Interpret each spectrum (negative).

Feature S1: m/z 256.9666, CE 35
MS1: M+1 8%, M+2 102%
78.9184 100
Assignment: Ion formula probably C6H10BrO6-. Confidence 0.68. Retention 2.6 min.
Ranked candidates: 3-bromo-5-(hydroxymethyl)oxolane-2,4-diol, OCC1OC(O)C(Br)C1O as [M+HCOO]- (0.09); 5-bromo-2,3,4-trihydroxypentanal, O=CC(O)C(O)C(O)CBr as [M+HCOO]- (0.05); 5-bromooxane-2,3,4-triol, OC1OCC(Br)C(O)C1O as [M+HCOO]- (0.04); 2,3,4,5,6-pentahydroxyhexanoyl bromide, O=C(Br)C(O)C(O)C(O)C(O)CO as [M-H]- (0.04); none of these (0.78)
Assigned peaks: m/z 78.9184 Br- (loss of C6H10O6)

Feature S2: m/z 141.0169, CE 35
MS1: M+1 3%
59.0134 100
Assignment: Composition C4H6NaO4-; not identified further. This ion alone may not settle the call. Confidence 0.92. Retention 2.8 min.
Assigned peaks: m/z 59.0134 C2H3O2- (loss of C2H3NaO2)

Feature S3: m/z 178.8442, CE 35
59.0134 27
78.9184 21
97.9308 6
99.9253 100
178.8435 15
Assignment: Reads as inorganic or metal-containing ion. Confidence 0.80. Retention 2.5 min.

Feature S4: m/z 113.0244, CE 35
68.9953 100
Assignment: Ion C5H5O3-, likely [M-H]- of C5H6O3; structure open. Much of the strong signal is not assigned to this ion. The spectrum may be mixed. Retention 2.2 min.

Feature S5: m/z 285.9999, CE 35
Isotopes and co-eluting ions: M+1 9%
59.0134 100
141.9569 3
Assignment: Low-mass fragments fit 59.0134 C2H3O2-. Ranked ion formulas (unconfirmed): C6H10ClN3O6P- (score 0.19, explains 64%); C5H10N3O7P2- (score 0.12, explains 64%). Retention 2.2 min.

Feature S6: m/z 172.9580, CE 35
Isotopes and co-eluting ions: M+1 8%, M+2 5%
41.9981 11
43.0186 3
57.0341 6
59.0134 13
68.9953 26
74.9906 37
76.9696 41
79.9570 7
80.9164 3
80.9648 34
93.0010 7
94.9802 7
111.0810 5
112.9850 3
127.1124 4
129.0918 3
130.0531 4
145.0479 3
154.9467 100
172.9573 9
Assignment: Ion formula probably C2H5O5S2-. This ion alone may not settle the call. Confidence 0.54. Retention 2.3 min.
Assigned peaks: m/z 59.0134 C2H3O2- (loss of H2O3S2); m/z 74.9906 C2H3OS- (loss of H2O4S); m/z 76.9696 CHO2S- (loss of CH4O3S); m/z 80.9648 HO3S- (loss of C2H4O2S); m/z 93.0010 C2H5O2S- (loss of SO3); m/z 94.9802 CH3O3S- (loss of CH2O2S); m/z 154.9467 C2H3O4S2- (loss of H2O); m/z 172.9573 C2H5O5S2- (precursor)

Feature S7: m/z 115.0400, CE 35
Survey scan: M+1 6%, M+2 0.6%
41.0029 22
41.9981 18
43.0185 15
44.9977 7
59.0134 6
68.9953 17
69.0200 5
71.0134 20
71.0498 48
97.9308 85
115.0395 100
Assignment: Composition C5H7O3-; not identified further. Retention 2.4 min.

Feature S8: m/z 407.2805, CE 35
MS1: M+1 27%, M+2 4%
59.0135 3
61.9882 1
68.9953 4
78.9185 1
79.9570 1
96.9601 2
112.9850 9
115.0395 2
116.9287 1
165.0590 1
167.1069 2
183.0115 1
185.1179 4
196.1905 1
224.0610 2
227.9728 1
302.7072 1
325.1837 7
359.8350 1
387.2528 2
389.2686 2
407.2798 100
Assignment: Neutral losses: H2O to 389.2686. Low-mass fragments fit 167.1069 C10H15O2-, 115.0395 C5H7O3-, 59.0135 C2H3O2-. Retention 2.2 min.

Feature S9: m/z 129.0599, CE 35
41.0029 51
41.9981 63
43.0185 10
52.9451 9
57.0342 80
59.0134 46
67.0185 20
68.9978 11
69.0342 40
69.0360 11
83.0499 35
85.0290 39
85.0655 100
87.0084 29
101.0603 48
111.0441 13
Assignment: Unassigned. The spectrum may be mixed. Retention 2.1 min.

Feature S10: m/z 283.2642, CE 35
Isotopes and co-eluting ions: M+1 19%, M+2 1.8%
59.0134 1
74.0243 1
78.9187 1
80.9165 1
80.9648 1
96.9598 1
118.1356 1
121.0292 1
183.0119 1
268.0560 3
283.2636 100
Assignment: Composition C18H35O2-; not identified further. Retention 2.4 min.

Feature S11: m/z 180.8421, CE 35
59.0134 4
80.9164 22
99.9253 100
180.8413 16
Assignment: Reads as inorganic or metal-containing ion. Confidence 0.80. Retention 2.5 min.

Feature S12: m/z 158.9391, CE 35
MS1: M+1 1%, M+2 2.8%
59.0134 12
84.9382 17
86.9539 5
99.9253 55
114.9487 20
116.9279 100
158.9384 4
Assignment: Reads as inorganic or metal-containing ion. Confidence 0.80. Retention 2.3 min.

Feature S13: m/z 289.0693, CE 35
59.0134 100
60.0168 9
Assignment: Low-mass fragments fit 59.0134 C2H3O2-. Ranked ion formulas (unconfirmed): C8H18O9P- (score 0.82, explains 68%). If right, neutral C8H19O9P, [M-H]-. The spectrum may be mixed. Retention 2.2 min.

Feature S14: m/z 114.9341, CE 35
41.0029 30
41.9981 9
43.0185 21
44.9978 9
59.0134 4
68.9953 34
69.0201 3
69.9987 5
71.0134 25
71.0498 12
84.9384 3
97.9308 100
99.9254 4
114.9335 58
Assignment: No confident match or formula. The spectrum may be mixed. Retention 2.0 min.

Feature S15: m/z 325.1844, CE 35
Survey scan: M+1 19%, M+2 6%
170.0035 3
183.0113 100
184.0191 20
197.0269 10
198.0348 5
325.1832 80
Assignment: Tentatively 4-dodecan-6-ylbenzenesulfonic acid, CCCCCCC(CCCCC)c1ccc(S(=O)(=O)O)cc1 or a related isomer (C18H30O3S, [M-H]-). Confidence 0.52. Retention 2.3 min.
Ranked candidates for C18H30O3S [M-H]-: 4-dodecan-3-ylbenzenesulfonic acid, CCCCCCCCCC(CC)c1ccc(S(=O)(=O)O)cc1 (0.30); 4-dodecan-2-ylbenzenesulfonic acid, CCCCCCCCCCC(C)c1ccc(S(=O)(=O)O)cc1 (0.09); 4-dodecan-6-ylbenzenesulfonic acid, CCCCCCC(CCCCC)c1ccc(S(=O)(=O)O)cc1 (0.03); 4-(4,6,8-trimethylnonan-3-yl)benzenesulfonic acid, CCC(c1ccc(S(=O)(=O)O)cc1)C(C)CC(C)CC(C)C (0.03); none of these (0.55)
Assigned peaks: m/z 183.0113 C8H7O3S- (loss of C10H22); m/z 184.0191 C8H8O3S-•; m/z 197.0269 C9H9O3S- (loss of C9H20); m/z 325.1832 C18H29O3S- (precursor)

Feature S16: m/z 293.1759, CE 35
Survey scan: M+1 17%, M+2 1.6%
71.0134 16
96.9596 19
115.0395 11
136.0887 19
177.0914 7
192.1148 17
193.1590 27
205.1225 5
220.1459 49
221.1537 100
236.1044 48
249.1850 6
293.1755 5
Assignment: Likely CC(C)(C)C1=CC(O)(CCC(=O)O)C=C(C(C)(C)C)C1=O or a close isomer (C17H26O4, [M-H]-). Confidence 0.83. Retention 2.4 min.
Ranked candidates for C17H26O4 [M-H]-: CC(C)(C)C1=CC(O)(CCC(=O)O)C=C(C(C)(C)C)C1=O (0.48); none of these (0.52)
Assigned peaks: m/z 71.0134 C3H3O2-; m/z 115.0395 C5H7O3- (loss of C12H18O); m/z 136.0887 C9H12O-•; m/z 177.0914 C11H13O2- (loss of C6H12O2); m/z 192.1148 C12H16O2-•; m/z 193.1590 C13H21O- (loss of C4H4O3); m/z 205.1225 C13H17O2- (loss of C4H8O2); m/z 220.1459 C14H20O2-•; m/z 221.1537 C14H21O2- (loss of C3H4O2); m/z 236.1044 C13H16O4-•; m/z 249.1850 C16H25O2- (loss of CO2); m/z 293.1755 C17H25O4- (precursor)

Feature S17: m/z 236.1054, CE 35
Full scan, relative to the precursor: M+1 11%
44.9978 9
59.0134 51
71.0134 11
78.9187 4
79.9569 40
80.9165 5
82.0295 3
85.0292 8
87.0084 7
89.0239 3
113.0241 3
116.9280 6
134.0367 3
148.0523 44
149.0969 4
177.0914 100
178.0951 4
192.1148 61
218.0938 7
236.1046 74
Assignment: Neutral losses: CO2 to 192.1148. Low-mass fragments fit 87.0084 C3H3O3-, 85.0292 C4H5O2-, 71.0134 C3H3O2-, 59.0134 C2H3O2-. Ranked ion formulas (unconfirmed): C9H19NO4P- (score 0.15, explains 76%). Retention 2.4 min.

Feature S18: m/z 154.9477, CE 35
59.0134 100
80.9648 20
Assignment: Ion C2H3O4S2-, likely [M-H]- of C2H4O4S2; structure open. Confidence 0.77. Retention 2.4 min.
Assigned peaks: m/z 59.0134 C2H3O2- (loss of O2S2); m/z 80.9648 HO3S- (loss of C2H2OS)

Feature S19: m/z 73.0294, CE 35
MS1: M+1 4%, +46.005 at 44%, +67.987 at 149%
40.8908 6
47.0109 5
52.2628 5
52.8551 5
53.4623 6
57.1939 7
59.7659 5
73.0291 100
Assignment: Composition C3H5O2-; not identified further. This scan alone may not settle the call. Retention 2.7 min.

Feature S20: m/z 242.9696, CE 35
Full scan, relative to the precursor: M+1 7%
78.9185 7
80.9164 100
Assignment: Reads as inorganic or metal-containing ion. Confidence 0.80. Retention 2.5 min.

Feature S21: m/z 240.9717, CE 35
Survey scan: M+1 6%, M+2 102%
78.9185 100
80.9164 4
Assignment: Ion C6H10BrO5-, likely [M-H]- of C6H11BrO5; structure open. Confidence 0.71. Retention 2.5 min.
Ranked candidates for C6H11BrO5 [M-H]-: 6-(bromomethyl)oxane-2,3,4,5-tetrol, OC1OC(CBr)C(O)C(O)C1O (0.06); 5-bromo-6-(hydroxymethyl)oxane-2,3,4-triol, OCC1OC(O)C(O)C(O)C1Br (0.04); 4-bromo-6-(hydroxymethyl)oxane-2,3,5-triol, OCC1OC(O)C(O)C(Br)C1O (0.04); none of these (0.86)
Assigned peaks: m/z 78.9185 Br- (loss of C6H10O5)

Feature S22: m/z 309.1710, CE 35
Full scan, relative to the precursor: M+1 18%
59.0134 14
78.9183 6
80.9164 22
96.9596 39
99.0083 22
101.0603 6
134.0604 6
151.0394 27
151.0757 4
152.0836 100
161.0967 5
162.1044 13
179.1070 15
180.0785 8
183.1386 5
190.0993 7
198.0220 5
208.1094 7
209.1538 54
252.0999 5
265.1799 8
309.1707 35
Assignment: Ion formula probably C17H25O5-. Confidence 0.83. Retention 2.4 min.
Assigned peaks: m/z 59.0134 C2H3O2-; m/z 99.0083 C4H3O3-; m/z 101.0603 C5H9O2-; m/z 151.0394 C8H7O3- (loss of C9H18O2); m/z 151.0757 C9H11O2- (loss of C8H14O3); m/z 152.0836 C9H12O2-•; m/z 161.0967 C11H13O- (loss of C6H12O4); m/z 162.1044 C11H14O-•; m/z 179.1070 C11H15O2- (loss of C6H10O3); m/z 183.1386 C11H19O2- (loss of C6H6O3); m/z 209.1538 C13H21O2- (loss of C4H4O3); m/z 265.1799 C16H25O3- (loss of CO2); m/z 309.1707 C17H25O5- (precursor)

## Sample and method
Sample origin: Homo sapiens
Instrument: Thermo Orbitrap Fusion Lumos Tribrid
Study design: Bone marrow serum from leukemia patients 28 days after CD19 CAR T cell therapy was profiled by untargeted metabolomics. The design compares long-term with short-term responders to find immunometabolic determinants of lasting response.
Sample: treatment: CD19 CAR T cell therapy; time: day 28 after CAR T infusion; clinical group: leukemia, short-term responder to CD19 CAR T therapy; material: bone marrow serum; method: HILIC negative
Data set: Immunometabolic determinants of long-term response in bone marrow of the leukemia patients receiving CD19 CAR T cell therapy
